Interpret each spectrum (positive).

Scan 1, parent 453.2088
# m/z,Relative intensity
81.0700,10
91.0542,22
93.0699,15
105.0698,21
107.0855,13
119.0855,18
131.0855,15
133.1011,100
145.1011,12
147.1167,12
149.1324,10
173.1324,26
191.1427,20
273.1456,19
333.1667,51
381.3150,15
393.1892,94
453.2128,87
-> Tentative formulas, best first: C21H34NaO9+ (93% of fragment height). Mass differences fit C2H4O2 to 393.1892, C6H12O6 to 273.1456. By mass alone: 173.1324 C13H17+, 149.1324 C11H17+, 147.1167 C11H15+, 145.1011 C11H13+, 131.0855 C10H11+, 119.0855 C9H11+, 107.0855 C8H11+, 105.0698 C8H9+, 93.0699 C7H9+, 91.0542 C7H7+, 81.0700 C6H9+. Possible markers: 91.0542 (benzyl or tropylium). RT = 297 s

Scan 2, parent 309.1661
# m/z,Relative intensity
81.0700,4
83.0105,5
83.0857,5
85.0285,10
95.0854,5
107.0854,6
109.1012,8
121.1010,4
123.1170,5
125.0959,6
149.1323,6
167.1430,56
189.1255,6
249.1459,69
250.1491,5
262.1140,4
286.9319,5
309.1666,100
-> Best ion formula, uncertain: C15H26NaO5+. This scan alone may not settle the call. Estimated probability 0.69. RT = 298 s.
Peak assignments: m/z 81.0700 C6H9+; m/z 83.0105 C2H4NaO2+; m/z 83.0857 C6H11+; m/z 85.0285 C4H5O2+; m/z 95.0854 C7H11+; m/z 107.0854 C8H11+; m/z 109.1012 C8H13+; m/z 121.1010 C9H13+; m/z 123.1170 C9H15+; m/z 125.0959 C8H13O+; m/z 149.1323 C11H17+; m/z 167.1430 C11H19O+; m/z 189.1255 C11H18NaO+; m/z 249.1459 C13H22NaO3+; m/z 309.1666 C15H26NaO5+ precursor

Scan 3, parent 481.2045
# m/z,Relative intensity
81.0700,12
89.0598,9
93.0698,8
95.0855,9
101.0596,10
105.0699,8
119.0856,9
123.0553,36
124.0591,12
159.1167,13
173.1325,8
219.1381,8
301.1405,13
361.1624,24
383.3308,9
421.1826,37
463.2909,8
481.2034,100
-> Likely formula C22H34O10 ([M+Na]+, ion C22H34NaO10+). Estimated probability 0.79. RT = 298 s.
Peak assignments: m/z 81.0700 C6H9+; m/z 89.0598 C4H9O2+; m/z 93.0698 C7H9+; m/z 95.0855 C7H11+; m/z 101.0596 C5H9O2+; m/z 105.0699 C8H9+; m/z 119.0856 C9H11+; m/z 159.1167 C12H15+; m/z 173.1325 C13H17+; m/z 219.1381 C14H19O2+; m/z 301.1405 C16H22NaO4+; m/z 361.1624 C18H26NaO6+; m/z 421.1826 C20H30NaO8+; m/z 481.2034 C22H34NaO10+ precursor

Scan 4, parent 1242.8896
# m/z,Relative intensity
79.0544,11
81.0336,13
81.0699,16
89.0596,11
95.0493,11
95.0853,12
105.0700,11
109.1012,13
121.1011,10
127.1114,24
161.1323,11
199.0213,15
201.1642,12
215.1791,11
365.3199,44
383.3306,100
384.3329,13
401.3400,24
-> By mass alone: 161.1323 C12H17+, 121.1011 C9H13+, 109.1012 C8H13+, 105.0700 C8H9+, 95.0853 C7H11+, 95.0493 C6H7O+, 89.0596 C4H9O2+, 81.0699 C6H9+, 81.0336 C5H5O+, 79.0544 C6H7+. RT = 299 s

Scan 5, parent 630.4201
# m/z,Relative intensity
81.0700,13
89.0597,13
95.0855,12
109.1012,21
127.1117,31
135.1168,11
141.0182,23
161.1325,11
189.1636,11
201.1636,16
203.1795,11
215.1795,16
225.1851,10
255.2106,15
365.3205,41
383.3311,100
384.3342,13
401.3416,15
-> Likely formula C33H56O10 ([M+NH4]+, ion C33H60NO10+). Likely class: Steroids and steroid derivatives. Estimated probability 0.95. RT = 299 s.
Peak assignments: m/z 81.0700 C6H9+; m/z 89.0597 C4H9O2+; m/z 95.0855 C7H11+; m/z 109.1012 C8H13+; m/z 127.1117 C8H15O+; m/z 135.1168 C10H15+; m/z 141.0182 C6H5O4+; m/z 161.1325 C12H17+; m/z 189.1636 C14H21+; m/z 201.1636 C15H21+; m/z 203.1795 C15H23+; m/z 215.1795 C16H23+; m/z 225.1851 C14H25O2+; m/z 255.2106 C19H27+; m/z 401.3416 C27H45O2+

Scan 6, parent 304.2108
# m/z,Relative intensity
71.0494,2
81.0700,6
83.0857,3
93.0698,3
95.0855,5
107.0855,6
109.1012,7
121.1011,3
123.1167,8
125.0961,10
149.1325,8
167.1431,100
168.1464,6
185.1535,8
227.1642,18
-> Likely formula C15H26O5 ([M+NH4]+, ion C15H30NO5+). Estimated probability 0.81. RT = 299 s.
Peak assignments: m/z 81.0700 C6H9+; m/z 95.0855 C7H11+; m/z 107.0855 C8H11+; m/z 109.1012 C8H13+; m/z 123.1167 C9H15+; m/z 125.0961 C8H13O+; m/z 149.1325 C11H17+; m/z 167.1431 C11H19O+; m/z 185.1535 C11H21O2+; m/z 227.1642 C13H23O3+

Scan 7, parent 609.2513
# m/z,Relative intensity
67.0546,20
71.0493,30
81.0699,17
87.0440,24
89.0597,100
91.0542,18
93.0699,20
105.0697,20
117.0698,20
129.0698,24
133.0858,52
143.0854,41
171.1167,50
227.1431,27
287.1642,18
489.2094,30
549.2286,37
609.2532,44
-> Likely formula C28H42O13 ([M+Na]+, ion C28H42NaO13+). Estimated probability 0.79. RT = 300 s.
Peak assignments: m/z 67.0546 C5H7+; m/z 71.0493 C4H7O+; m/z 81.0699 C6H9+; m/z 87.0440 C4H7O2+; m/z 89.0597 C4H9O2+; m/z 91.0542 C7H7+; m/z 93.0699 C7H9+; m/z 105.0697 C8H9+; m/z 117.0698 C9H9+; m/z 129.0698 C10H9+; m/z 143.0854 C11H11+; m/z 171.1167 C13H15+; m/z 227.1431 C16H19O+; m/z 287.1642 C18H23O3+; m/z 549.2286 C26H38NaO11+; m/z 609.2532 C28H42NaO13+ precursor

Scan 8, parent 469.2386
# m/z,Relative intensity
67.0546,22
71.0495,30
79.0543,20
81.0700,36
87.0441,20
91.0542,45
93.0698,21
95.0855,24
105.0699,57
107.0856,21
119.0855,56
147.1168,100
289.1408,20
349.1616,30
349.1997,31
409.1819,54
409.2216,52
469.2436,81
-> Tentative formulas, best first: C22H38NaO9+ (100% of fragment height). By mass alone: 147.1168 C11H15+, 119.0855 C9H11+, 107.0856 C8H11+, 105.0699 C8H9+, 95.0855 C7H11+, 93.0698 C7H9+, 91.0542 C7H7+, 87.0441 C4H7O2+, 81.0700 C6H9+, 79.0543 C6H7+, 71.0495 C4H7O+, 67.0546 C5H7+. Possible markers: 91.0542 (benzyl or tropylium). RT = 300 s

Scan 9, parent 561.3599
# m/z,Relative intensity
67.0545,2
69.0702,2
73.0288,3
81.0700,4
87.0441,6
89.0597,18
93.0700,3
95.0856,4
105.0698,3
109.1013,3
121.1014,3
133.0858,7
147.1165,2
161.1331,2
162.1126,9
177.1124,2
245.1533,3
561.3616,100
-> Likely formula C27H54O10 ([M+Na]+, ion C27H54NaO10+). Likely class: Organooxygen compounds. Another ion of the same compound would help confirm this. Estimated probability 0.86. RT = 301 s.
Peak assignments: m/z 67.0545 C5H7+; m/z 69.0702 C5H9+; m/z 73.0288 C3H5O2+; m/z 81.0700 C6H9+; m/z 87.0441 C4H7O2+; m/z 89.0597 C4H9O2+; m/z 93.0700 C7H9+; m/z 95.0856 C7H11+; m/z 105.0698 C8H9+; m/z 109.1013 C8H13+; m/z 121.1014 C9H13+; m/z 147.1165 C11H15+; m/z 161.1331 C12H17+; m/z 177.1124 C8H17O4+; m/z 245.1533 C16H21O2+; m/z 561.3616 C27H54NaO10+ precursor

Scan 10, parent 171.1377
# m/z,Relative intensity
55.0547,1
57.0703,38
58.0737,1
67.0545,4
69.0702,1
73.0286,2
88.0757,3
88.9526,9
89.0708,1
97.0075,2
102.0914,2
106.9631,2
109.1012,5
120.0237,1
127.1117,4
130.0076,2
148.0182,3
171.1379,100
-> [M+H-H2O]+ of C10H20O3; a weak lead is 2-hydroxyethyl octanoate, CCCCCCCC(=O)OCCO or something close to it. Estimated probability 0.51. RT = 301 s.
Peak assignments: m/z 57.0703 C4H9+; m/z 67.0545 C5H7+; m/z 73.0286 C3H5O2+; m/z 109.1012 C8H13+; m/z 127.1117 C8H15O+; m/z 171.1379 C10H19O2+ precursor
Possible structures for C10H20O3 [M+H-H2O]+ (probability): 2-hydroxyethyl octanoate, CCCCCCCC(=O)OCCO, p=18%; other, p=82%

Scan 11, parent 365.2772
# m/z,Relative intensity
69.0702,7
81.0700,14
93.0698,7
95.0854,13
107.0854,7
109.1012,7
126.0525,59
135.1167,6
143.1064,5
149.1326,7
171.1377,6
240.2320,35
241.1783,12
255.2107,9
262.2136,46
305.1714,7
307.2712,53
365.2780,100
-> [M+Na]+ of C19H38N2O3; probably Lauramidopropyl betaine, CCCCCCCCCCCC(=O)NCCC[N+](C)(C)CC(=O)[O-] or a near isomer. Estimated probability 0.89. RT = 302 s.
Peak assignments: m/z 69.0702 C5H9+; m/z 81.0700 C6H9+; m/z 93.0698 C7H9+; m/z 95.0854 C7H11+; m/z 107.0854 C8H11+; m/z 109.1012 C8H13+; m/z 126.0525 C4H9NNaO2+; m/z 135.1167 C10H15+; m/z 143.1064 C8H15O2+; m/z 149.1326 C11H17+; m/z 171.1377 C10H19O2+; m/z 240.2320 C15H30NO+; m/z 241.1783 C12H26NaO3+; m/z 262.2136 C15H29NNaO+; m/z 307.2712 C17H36N2NaO+; m/z 365.2780 C19H38N2NaO3+ precursor
Possible structures for C19H38N2O3 [M+Na]+ (probability): Lauramidopropyl betaine, CCCCCCCCCCCC(=O)NCCC[N+](C)(C)CC(=O)[O-], p=89%; other, p=11%

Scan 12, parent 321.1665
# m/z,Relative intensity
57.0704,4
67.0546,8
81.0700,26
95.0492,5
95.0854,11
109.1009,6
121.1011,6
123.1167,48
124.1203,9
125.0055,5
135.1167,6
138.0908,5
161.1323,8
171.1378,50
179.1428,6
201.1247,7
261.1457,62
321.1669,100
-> Likely formula C16H26O5 ([M+Na]+, ion C16H26NaO5+). Estimated probability 0.77. RT = 302 s.
Peak assignments: m/z 57.0704 C4H9+; m/z 67.0546 C5H7+; m/z 81.0700 C6H9+; m/z 95.0492 C6H7O+; m/z 95.0854 C7H11+; m/z 109.1009 C8H13+; m/z 121.1011 C9H13+; m/z 123.1167 C9H15+; m/z 135.1167 C10H15+; m/z 161.1323 C12H17+; m/z 171.1378 C10H19O2+; m/z 179.1428 C12H19O+; m/z 201.1247 C12H18NaO+; m/z 261.1457 C14H22NaO3+; m/z 321.1669 C16H26NaO5+ precursor

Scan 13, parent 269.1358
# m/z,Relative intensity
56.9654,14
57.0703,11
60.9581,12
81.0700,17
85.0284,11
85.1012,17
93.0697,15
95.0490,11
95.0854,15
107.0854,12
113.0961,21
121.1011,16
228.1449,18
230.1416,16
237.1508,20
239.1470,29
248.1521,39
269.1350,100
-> Best ion formula, uncertain: C12H22NaO5+. This spectrum alone may not be enough to confirm it. RT = 303 s

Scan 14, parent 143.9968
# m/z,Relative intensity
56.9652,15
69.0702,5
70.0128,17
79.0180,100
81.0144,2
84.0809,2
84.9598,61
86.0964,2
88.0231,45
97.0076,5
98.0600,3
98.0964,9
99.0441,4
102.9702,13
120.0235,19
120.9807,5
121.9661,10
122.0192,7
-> By mass alone: 79.0180 C5H3O+. RT = 304 s

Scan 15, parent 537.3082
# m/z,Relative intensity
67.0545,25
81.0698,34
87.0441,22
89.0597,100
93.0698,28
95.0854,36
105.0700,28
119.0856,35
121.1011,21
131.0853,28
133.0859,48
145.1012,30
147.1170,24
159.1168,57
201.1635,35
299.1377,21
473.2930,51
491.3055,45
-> Tentative formulas, best first: C28H46N2O6P+ (100% of fragment height). Mass differences fit CH2O2 + H2O to 473.2930. By mass alone: 159.1168 C12H15+, 147.1170 C11H15+, 145.1012 C11H13+, 131.0853 C10H11+, 121.1011 C9H13+, 119.0856 C9H11+, 105.0700 C8H9+, 95.0854 C7H11+, 93.0698 C7H9+, 89.0597 C4H9O2+, 87.0441 C4H7O2+, 81.0698 C6H9+, 67.0545 C5H7+. Possible markers: 89.0597 (polyethylene glycol unit). RT = 304 s

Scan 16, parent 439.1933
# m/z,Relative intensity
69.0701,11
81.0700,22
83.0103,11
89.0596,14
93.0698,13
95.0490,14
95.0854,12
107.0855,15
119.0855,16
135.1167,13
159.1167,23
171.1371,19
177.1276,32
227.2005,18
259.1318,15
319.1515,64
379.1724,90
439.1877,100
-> Tentative formulas, best first: C20H32NaO9+ (96% of fragment height); C17H31N2O11+ (96% of fragment height). Mass differences fit C2H4O2 to 379.1724, C6H12O6 to 259.1318. By mass alone: 159.1167 C12H15+, 135.1167 C10H15+, 119.0855 C9H11+, 107.0855 C8H11+, 95.0854 C7H11+, 93.0698 C7H9+, 89.0596 C4H9O2+, 81.0700 C6H9+, 69.0701 C5H9+. Possible markers: 89.0596 (polyethylene glycol unit). RT = 304 s

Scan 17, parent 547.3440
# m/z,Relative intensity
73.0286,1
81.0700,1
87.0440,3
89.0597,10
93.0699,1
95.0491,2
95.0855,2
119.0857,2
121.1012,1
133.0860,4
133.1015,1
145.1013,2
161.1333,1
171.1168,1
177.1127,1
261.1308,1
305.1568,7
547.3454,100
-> Likely formula C26H52O10 ([M+Na]+, ion C26H52NaO10+). Another ion of the same compound would help confirm this. Estimated probability 0.80. RT = 305 s.
Peak assignments: m/z 73.0286 C3H5O2+; m/z 81.0700 C6H9+; m/z 87.0440 C4H7O2+; m/z 89.0597 C4H9O2+; m/z 93.0699 C7H9+; m/z 95.0491 C6H7O+; m/z 95.0855 C7H11+; m/z 119.0857 C9H11+; m/z 121.1012 C9H13+; m/z 145.1013 C11H13+; m/z 161.1333 C12H17+; m/z 171.1168 C13H15+; m/z 177.1127 C8H17O4+; m/z 261.1308 C10H22NaO6+; m/z 305.1568 C12H26NaO7+; m/z 547.3454 C26H52NaO10+ precursor

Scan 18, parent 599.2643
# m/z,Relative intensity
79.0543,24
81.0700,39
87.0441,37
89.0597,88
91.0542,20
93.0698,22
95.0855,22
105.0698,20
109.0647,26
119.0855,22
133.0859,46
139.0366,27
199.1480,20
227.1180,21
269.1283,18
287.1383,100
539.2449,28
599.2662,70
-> Mass differences fit C2H4O2 to 539.2449. By mass alone: 119.0855 C9H11+, 105.0698 C8H9+, 95.0855 C7H11+, 93.0698 C7H9+, 91.0542 C7H7+, 89.0597 C4H9O2+, 87.0441 C4H7O2+, 81.0700 C6H9+, 79.0543 C6H7+. Possible markers: 91.0542 (benzyl or tropylium), 89.0597 (polyethylene glycol unit). RT = 305 s

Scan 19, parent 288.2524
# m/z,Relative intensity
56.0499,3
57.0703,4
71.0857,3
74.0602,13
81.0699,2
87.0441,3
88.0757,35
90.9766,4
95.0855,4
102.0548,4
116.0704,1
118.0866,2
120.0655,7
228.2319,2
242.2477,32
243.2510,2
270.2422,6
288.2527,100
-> Likely formula C16H33NO3 ([M+H]+, ion C16H34NO3+). Likely class: Carboxylic acids and derivatives. Estimated probability 0.96. RT = 306 s.
Peak assignments: m/z 56.0499 C3H6N+; m/z 57.0703 C4H9+; m/z 71.0857 C5H11+; m/z 74.0602 C3H8NO+; m/z 81.0699 C6H9+; m/z 87.0441 C4H7O2+; m/z 88.0757 C4H10NO+; m/z 95.0855 C7H11+; m/z 102.0548 C4H8NO2+; m/z 116.0704 C5H10NO2+; m/z 118.0866 C5H12NO2+; m/z 120.0655 C4H10NO3+; m/z 228.2319 C14H30NO+; m/z 242.2477 C15H32NO+; m/z 270.2422 C16H32NO2+; m/z 288.2527 C16H34NO3+ precursor
Possible structures for C16H33NO3 [M+H]+ (probability): 2-[dodecyl(2-hydroxyethyl)amino]acetic acid, CCCCCCCCCCCCN(CCO)CC(=O)O, p=25%; other, p=75%

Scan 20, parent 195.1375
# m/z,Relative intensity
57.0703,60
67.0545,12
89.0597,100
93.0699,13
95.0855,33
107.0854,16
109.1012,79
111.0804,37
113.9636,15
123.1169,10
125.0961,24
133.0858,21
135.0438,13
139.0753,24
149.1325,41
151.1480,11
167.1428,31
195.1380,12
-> Likely formula C12H18O2 ([M+H]+, ion C12H19O2+). Estimated probability 0.88. RT = 307 s.
Peak assignments: m/z 57.0703 C4H9+; m/z 67.0545 C5H7+; m/z 93.0699 C7H9+; m/z 95.0855 C7H11+; m/z 107.0854 C8H11+; m/z 109.1012 C8H13+; m/z 111.0804 C7H11O+; m/z 123.1169 C9H15+; m/z 125.0961 C8H13O+; m/z 139.0753 C8H11O2+; m/z 149.1325 C11H17+; m/z 151.1480 C11H19+; m/z 167.1428 C11H19O+; m/z 195.1380 C12H19O2+ precursor

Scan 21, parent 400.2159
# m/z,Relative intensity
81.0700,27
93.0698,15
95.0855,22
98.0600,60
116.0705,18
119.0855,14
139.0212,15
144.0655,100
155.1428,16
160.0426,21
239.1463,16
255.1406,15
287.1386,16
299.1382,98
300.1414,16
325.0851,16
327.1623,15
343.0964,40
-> By mass alone: 144.0655 C6H10NO3+, 119.0855 C9H11+, 116.0705 C5H10NO2+, 98.0600 C5H8NO+, 95.0855 C7H11+, 93.0698 C7H9+, 81.0700 C6H9+. RT = 307 s

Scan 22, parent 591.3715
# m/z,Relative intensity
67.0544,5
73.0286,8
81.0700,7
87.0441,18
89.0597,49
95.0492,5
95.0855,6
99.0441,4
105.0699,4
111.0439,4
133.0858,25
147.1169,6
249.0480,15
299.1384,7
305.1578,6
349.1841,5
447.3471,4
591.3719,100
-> Likely formula C28H56O11 ([M+Na]+, ion C28H56NaO11+). Another ion of the same compound would help confirm this. Estimated probability 0.72. RT = 308 s.
Peak assignments: m/z 67.0544 C5H7+; m/z 73.0286 C3H5O2+; m/z 81.0700 C6H9+; m/z 87.0441 C4H7O2+; m/z 89.0597 C4H9O2+; m/z 95.0492 C6H7O+; m/z 95.0855 C7H11+; m/z 99.0441 C5H7O2+; m/z 105.0699 C8H9+; m/z 111.0439 C6H7O2+; m/z 147.1169 C11H15+; m/z 591.3719 C28H56NaO11+ precursor

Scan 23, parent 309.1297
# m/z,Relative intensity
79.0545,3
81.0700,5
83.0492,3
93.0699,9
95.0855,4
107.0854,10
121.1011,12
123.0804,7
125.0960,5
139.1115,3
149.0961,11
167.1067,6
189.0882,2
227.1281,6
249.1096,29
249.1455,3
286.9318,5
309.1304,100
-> Likely formula C14H22O6 ([M+Na]+, ion C14H22NaO6+). Estimated probability 0.72. RT = 308 s.
Peak assignments: m/z 79.0545 C6H7+; m/z 81.0700 C6H9+; m/z 83.0492 C5H7O+; m/z 93.0699 C7H9+; m/z 95.0855 C7H11+; m/z 107.0854 C8H11+; m/z 121.1011 C9H13+; m/z 123.0804 C8H11O+; m/z 125.0960 C8H13O+; m/z 139.1115 C9H15O+; m/z 149.0961 C10H13O+; m/z 167.1067 C10H15O2+; m/z 189.0882 C10H14NaO2+; m/z 227.1281 C12H19O4+; m/z 249.1096 C12H18NaO4+; m/z 309.1304 C14H22NaO6+ precursor

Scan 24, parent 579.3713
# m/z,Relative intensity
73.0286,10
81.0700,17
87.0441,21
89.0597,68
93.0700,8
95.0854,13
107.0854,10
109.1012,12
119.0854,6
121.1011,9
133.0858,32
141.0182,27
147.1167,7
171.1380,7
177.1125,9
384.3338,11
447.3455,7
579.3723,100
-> By mass alone: 171.1380 C10H19O2+, 147.1167 C11H15+, 121.1011 C9H13+, 119.0854 C9H11+, 109.1012 C8H13+, 107.0854 C8H11+, 95.0854 C7H11+, 93.0700 C7H9+, 89.0597 C4H9O2+, 87.0441 C4H7O2+, 81.0700 C6H9+, 73.0286 C3H5O2+. Possible markers: 89.0597 (polyethylene glycol unit). RT = 309 s

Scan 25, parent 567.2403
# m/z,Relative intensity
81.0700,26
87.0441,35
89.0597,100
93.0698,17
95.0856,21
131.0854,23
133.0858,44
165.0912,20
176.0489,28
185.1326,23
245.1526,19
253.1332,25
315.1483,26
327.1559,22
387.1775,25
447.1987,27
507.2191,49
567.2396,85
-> Best ion formula, uncertain: C26H40NaO12+. Estimated probability 0.59. RT = 310 s.
Peak assignments: m/z 81.0700 C6H9+; m/z 87.0441 C4H7O2+; m/z 89.0597 C4H9O2+; m/z 93.0698 C7H9+; m/z 95.0856 C7H11+; m/z 131.0854 C10H11+; m/z 165.0912 C10H13O2+; m/z 185.1326 C14H17+; m/z 245.1526 C16H21O2+; m/z 327.1559 C18H24NaO4+; m/z 387.1775 C20H28NaO6+; m/z 447.1987 C22H32NaO8+; m/z 507.2191 C24H36NaO10+; m/z 567.2396 C26H40NaO12+ precursor

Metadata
Organism or sample type: Homo sapiens
Instrument: Q Exactive
Study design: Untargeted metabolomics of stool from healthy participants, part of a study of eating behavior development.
Extract: ethanol-water (9:1)
Material: stool
Clinical group: healthy
Method: C18 RP-UHPLC, Q Exactive, positive mode
Study: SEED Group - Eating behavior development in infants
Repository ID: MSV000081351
